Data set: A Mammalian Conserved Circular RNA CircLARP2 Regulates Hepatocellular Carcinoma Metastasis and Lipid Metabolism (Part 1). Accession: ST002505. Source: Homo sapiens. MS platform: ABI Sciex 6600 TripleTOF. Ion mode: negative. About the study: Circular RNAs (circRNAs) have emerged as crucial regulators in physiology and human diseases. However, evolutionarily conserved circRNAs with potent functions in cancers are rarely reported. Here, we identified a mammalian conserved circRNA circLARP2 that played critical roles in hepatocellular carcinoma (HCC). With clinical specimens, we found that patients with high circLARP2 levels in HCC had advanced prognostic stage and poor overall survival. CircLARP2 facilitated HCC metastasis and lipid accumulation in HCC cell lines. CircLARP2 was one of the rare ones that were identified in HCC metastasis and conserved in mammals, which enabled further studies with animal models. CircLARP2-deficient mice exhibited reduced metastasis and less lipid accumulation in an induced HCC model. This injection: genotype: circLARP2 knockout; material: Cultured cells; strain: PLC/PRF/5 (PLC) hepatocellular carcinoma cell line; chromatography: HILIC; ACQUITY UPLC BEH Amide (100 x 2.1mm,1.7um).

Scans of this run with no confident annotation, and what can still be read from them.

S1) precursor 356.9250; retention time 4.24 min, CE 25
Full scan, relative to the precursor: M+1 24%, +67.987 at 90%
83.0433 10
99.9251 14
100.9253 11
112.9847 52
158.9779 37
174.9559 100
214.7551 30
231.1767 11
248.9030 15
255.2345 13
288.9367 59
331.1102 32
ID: Likely inorganic or metal-containing ion.

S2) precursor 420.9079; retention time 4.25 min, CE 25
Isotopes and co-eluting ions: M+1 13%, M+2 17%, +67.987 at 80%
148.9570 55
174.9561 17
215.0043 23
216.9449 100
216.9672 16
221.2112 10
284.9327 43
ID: Likely inorganic or metal-containing ion.

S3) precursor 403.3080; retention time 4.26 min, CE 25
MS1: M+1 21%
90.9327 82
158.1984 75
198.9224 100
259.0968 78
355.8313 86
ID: Tentative composition C22H43O6-. Some main peaks are unassigned, so the spectrum may be mixed.

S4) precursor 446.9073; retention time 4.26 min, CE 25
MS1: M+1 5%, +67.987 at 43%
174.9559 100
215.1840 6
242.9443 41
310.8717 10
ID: Likely inorganic or metal-containing ion.

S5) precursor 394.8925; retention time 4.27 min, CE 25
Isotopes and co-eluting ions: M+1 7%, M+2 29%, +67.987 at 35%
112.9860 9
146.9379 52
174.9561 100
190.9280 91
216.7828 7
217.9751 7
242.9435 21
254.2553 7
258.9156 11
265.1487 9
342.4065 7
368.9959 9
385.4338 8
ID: Likely inorganic or metal-containing ion.

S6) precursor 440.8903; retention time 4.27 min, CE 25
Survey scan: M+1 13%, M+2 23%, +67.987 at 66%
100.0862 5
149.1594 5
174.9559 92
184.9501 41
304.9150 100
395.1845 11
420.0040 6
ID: Likely inorganic or metal-containing ion.

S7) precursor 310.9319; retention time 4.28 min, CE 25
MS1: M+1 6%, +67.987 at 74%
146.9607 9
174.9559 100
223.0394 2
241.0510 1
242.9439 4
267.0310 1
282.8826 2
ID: Likely inorganic or metal-containing ion.

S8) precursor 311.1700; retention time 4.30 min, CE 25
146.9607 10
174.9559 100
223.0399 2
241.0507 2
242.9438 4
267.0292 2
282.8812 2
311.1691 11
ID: Tentative composition C17H27O3S-. This spectrum alone may not be enough to confirm it. Some main peaks are unassigned, so the spectrum may be mixed. The spectrum may be mixed.
